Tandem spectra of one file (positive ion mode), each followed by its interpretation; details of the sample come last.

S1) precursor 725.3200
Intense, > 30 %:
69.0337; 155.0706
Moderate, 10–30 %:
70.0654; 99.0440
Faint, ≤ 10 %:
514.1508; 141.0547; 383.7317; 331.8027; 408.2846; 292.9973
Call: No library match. Formula: undetermined. Low-mass fragments fit 155.0706 C8H11O3+, 141.0547 C7H9O3+, 99.0440 C5H7O2+, 70.0654 C4H8N+, 69.0337 C4H5O+. Possible markers: 70.0654 (proline immonium). It comes off at 321 s.

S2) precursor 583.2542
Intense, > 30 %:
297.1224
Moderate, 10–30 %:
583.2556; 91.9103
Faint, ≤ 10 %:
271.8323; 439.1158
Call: C33H35N4O6+; most likely C33H34N4O6 as [M+H]+. No structure assigned. It comes off at 300 s.

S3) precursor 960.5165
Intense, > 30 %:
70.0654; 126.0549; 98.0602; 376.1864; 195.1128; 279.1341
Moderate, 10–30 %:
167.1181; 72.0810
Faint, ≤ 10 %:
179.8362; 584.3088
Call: Ion formula probably C49H70N9O11+. Confidence 0.58. It comes off at 199 s.
Annotated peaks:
70.0654: C4H8N+
72.0810: C4H10N+
98.0602: C5H8NO+
126.0549: C6H8NO2+
167.1181: C9H15N2O+
195.1128: C10H15N2O2+
279.1341: C14H19N2O4+
376.1864: C19H26N3O5+

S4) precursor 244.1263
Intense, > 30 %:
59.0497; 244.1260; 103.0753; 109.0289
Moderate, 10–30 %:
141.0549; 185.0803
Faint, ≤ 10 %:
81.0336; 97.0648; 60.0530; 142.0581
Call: Ion formula probably C12H19O5+. What was isolated is the M+1 isotope of that ion. Confidence 0.62. It comes off at 357 s.

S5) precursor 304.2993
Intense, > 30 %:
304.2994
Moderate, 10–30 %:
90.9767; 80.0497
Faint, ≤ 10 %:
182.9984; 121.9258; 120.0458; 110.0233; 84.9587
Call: Ion formula probably C21H38N+. It comes off at 469 s.

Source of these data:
Sample origin: Homo sapiens
MS platform: Q Exactive
Study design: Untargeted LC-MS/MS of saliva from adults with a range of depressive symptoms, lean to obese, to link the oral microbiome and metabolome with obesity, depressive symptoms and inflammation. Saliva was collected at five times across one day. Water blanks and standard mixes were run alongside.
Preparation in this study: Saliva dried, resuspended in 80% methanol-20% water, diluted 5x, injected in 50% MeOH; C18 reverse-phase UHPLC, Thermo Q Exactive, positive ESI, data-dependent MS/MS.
Run details: material: saliva; time: 10:00 h; extract: 80% methanol
Project: SEED - Saliva Dataset
Keywords: saliva, human, SEED
